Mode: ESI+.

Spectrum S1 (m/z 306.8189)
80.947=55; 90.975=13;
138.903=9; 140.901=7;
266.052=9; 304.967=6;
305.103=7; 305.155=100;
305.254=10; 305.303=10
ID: Likely inorganic or metal-containing ion. A better scan would help confirm this. It comes off at 12.3 min.

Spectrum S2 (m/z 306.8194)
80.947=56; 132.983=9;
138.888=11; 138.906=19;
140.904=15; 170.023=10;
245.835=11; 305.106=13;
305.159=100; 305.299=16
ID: Likely inorganic or metal-containing ion. A better scan would help confirm this. It comes off at 12.4 min.

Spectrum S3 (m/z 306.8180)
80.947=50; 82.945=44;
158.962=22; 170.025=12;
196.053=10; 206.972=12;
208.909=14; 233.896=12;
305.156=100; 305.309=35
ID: Likely inorganic or metal-containing ion. A better scan would help confirm this. It comes off at 12.4 min.

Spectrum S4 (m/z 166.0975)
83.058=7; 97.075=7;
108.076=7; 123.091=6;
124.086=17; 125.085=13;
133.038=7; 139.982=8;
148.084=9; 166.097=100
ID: Ion formula probably C8H12N3O+. It comes off at 12.4 min.

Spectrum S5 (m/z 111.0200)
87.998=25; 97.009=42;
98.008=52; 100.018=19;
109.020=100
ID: Ion formula probably C2H8O3P+. A better scan would help confirm this. Much of the strong signal is not assigned to this ion. It comes off at 12.4 min.

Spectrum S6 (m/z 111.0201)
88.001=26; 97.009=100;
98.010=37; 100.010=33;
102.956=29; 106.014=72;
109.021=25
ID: Ion formula probably C2H8O3P+. A better scan would help confirm this. It comes off at 12.4 min.

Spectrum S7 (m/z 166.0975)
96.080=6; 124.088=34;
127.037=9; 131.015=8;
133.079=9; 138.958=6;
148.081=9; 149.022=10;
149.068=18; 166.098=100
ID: Ion formula probably C8H12N3O+. A better scan would help confirm this. It comes off at 12.4 min.

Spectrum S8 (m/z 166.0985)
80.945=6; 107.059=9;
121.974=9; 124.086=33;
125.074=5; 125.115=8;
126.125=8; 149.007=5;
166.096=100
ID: Ion formula probably C8H12N3O+. A better scan would help confirm this. It comes off at 12.5 min.

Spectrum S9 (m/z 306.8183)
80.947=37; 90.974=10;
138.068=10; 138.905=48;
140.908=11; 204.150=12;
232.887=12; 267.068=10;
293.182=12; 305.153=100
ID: Likely inorganic or metal-containing ion. A better scan would help confirm this. It comes off at 12.5 min.

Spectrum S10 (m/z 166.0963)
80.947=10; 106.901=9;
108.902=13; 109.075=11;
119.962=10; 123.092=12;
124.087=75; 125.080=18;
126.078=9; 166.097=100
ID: Ion formula probably C8H12N3O+. A better scan would help confirm this. It comes off at 12.5 min.
Ranked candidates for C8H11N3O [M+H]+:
- N-(2,5-dimethylpyrimidin-4-yl)acetamide, CC(=O)Nc1nc(C)ncc1C (in silico): 0.05
- N-(2,6-dimethylpyrimidin-4-yl)acetamide, CC(=O)Nc1cc(C)nc(C)n1 (in silico): 0.04
- N-(4,6-dimethylpyrimidin-2-yl)acetamide, CC(=O)Nc1nc(C)cc(C)n1: 0.04
- none of these: 0.87
Peak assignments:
- m/z 166.097 precursor
- m/z 124.087 C6H10N3+ (C2H2O lost)
- m/z 123.092 C7H11N2+ (HNCO lost)
- m/z 109.075 C6H9N2+ (C2H3NO lost)

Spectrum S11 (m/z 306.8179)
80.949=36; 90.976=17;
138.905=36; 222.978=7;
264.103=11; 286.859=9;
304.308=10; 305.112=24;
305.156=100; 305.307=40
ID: Likely inorganic or metal-containing ion. A better scan would help confirm this. It comes off at 12.5 min.

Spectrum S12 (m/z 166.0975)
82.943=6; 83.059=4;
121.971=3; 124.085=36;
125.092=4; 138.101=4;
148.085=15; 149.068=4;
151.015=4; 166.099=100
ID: The ion is C8H12N3O+. A better scan would help confirm this. It comes off at 12.5 min.

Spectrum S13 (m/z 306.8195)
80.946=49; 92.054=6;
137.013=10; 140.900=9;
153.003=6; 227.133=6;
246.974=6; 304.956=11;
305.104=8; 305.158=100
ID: Likely inorganic or metal-containing ion. A better scan would help confirm this. It comes off at 12.5 min.

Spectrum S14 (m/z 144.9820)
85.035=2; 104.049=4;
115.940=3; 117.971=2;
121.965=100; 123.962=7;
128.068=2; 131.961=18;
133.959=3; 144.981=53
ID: Likely inorganic or metal-containing ion. It comes off at 12.5 min.

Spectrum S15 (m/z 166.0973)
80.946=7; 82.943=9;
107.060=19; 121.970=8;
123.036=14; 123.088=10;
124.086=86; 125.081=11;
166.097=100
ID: Likely formula C8H11N3O ([M+H]+, ion C8H12N3O+). A better scan would help confirm this. It comes off at 12.5 min.
Ranked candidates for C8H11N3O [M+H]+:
- N-(2,5-dimethylpyrimidin-4-yl)acetamide, CC(=O)Nc1nc(C)ncc1C (in silico): 0.06
- N-(2,6-dimethylpyrimidin-4-yl)acetamide, CC(=O)Nc1cc(C)nc(C)n1 (in silico): 0.04
- N-(4,6-dimethylpyrimidin-2-yl)acetamide, CC(=O)Nc1nc(C)cc(C)n1: 0.04
- none of these: 0.86
Peak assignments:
- m/z 166.097 precursor
- m/z 124.086 C6H10N3+ (C2H2O lost)
- m/z 107.060 C6H7N2+ (C2H5NO lost)

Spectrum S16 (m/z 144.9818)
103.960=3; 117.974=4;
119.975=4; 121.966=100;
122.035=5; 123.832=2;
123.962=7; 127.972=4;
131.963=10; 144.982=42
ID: Likely inorganic or metal-containing ion. It comes off at 12.6 min.

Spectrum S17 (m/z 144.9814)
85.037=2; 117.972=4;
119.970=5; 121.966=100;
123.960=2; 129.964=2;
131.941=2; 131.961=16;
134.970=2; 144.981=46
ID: Likely inorganic or metal-containing ion. It comes off at 12.6 min.

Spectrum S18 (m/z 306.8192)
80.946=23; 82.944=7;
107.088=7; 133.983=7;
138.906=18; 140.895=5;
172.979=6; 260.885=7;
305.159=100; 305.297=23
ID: Likely inorganic or metal-containing ion. A better scan would help confirm this. It comes off at 12.6 min.

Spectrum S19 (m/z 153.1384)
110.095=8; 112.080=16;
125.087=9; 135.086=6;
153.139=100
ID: Ion formula probably C9H17N2+. It comes off at 12.7 min.

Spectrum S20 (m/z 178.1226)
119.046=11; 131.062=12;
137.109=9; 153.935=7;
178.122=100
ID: Ion formula probably C11H16NO+. A better scan would help confirm this. It comes off at 12.7 min.

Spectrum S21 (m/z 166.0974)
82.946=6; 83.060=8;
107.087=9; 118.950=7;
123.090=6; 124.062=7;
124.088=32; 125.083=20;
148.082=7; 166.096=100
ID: Ion formula probably C8H12N3O+. It comes off at 12.8 min.
Peak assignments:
- m/z 166.096 precursor
- m/z 124.088 C6H10N3+ (C2H2O lost)
- m/z 83.060 C4H7N2+ (C4H5NO lost)

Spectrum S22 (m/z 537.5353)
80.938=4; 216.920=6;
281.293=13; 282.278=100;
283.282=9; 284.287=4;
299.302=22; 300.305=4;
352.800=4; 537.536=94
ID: Tentatively N-[2-(hexadecanoylamino)ethyl]hexadecanamide, CCCCCCCCCCCCCCCC(=O)NCCNC(=O)CCCCCCCCCCCCCCC or a related isomer (C34H68N2O2, [M+H]+). Likely class: Fatty Acyls. It comes off at 12.9 min.
Ranked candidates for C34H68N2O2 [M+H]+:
- N-[2-(hexadecanoylamino)ethyl]hexadecanamide, CCCCCCCCCCCCCCCC(=O)NCCNC(=O)CCCCCCCCCCCCCCC: 0.40
- none of these: 0.60
Peak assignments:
- m/z 537.536 precursor
- m/z 282.278 C18H36NO+
- m/z 281.293 C18H37N2+

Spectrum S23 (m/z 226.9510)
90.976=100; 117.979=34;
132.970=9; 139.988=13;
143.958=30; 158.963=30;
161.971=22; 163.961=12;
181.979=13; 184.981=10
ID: Likely inorganic or metal-containing ion. A better scan would help confirm this. It comes off at 12.9 min.

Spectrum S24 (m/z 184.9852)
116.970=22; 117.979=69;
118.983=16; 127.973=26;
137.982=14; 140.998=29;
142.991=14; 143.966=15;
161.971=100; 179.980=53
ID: Likely inorganic or metal-containing ion. It comes off at 13.0 min.

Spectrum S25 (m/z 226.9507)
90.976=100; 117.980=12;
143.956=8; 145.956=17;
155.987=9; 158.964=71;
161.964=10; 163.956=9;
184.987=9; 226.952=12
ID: Likely inorganic or metal-containing ion. It comes off at 13.0 min.

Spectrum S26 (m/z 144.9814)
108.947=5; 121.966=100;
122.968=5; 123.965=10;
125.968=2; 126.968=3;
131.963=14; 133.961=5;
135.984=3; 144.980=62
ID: Likely inorganic or metal-containing ion. It comes off at 13.1 min.

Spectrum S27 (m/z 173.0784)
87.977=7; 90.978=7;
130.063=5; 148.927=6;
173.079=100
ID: Ion formula probably C6H14NaO4+. It comes off at 13.2 min.

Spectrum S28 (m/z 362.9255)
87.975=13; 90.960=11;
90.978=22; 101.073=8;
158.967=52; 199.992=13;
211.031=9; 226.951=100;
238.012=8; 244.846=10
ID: Likely inorganic or metal-containing ion. It comes off at 13.4 min.

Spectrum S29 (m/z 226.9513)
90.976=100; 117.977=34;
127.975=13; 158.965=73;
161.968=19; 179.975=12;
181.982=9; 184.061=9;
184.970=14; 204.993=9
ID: Likely inorganic or metal-containing ion. It comes off at 13.5 min.

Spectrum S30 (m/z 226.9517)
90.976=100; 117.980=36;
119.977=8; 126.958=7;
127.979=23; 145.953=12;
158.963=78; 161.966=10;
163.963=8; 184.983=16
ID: Likely inorganic or metal-containing ion. It comes off at 13.5 min.

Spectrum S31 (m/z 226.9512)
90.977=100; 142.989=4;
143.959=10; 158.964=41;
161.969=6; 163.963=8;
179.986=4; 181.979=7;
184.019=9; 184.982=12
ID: Likely inorganic or metal-containing ion. It comes off at 13.5 min.

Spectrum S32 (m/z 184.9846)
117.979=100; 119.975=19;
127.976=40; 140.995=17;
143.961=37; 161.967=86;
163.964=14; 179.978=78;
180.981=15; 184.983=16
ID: Likely inorganic or metal-containing ion. It comes off at 13.5 min.

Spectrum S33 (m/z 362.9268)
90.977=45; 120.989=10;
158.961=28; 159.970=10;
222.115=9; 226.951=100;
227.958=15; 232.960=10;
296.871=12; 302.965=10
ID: Likely inorganic or metal-containing ion. It comes off at 13.6 min.

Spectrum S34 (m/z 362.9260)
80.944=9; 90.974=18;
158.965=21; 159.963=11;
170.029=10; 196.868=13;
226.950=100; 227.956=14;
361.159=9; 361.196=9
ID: Likely inorganic or metal-containing ion. A better scan would help confirm this. It comes off at 13.6 min.

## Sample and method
Organism or sample type: Mus musculus
Acquired on: Bruker impact HD (Q-TOF)
Preparation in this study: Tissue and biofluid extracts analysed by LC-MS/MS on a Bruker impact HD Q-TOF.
Time: embryonic day 17.5
Title: Maternal and fetal metabolites during MIA (mouse) E17.5
Accession: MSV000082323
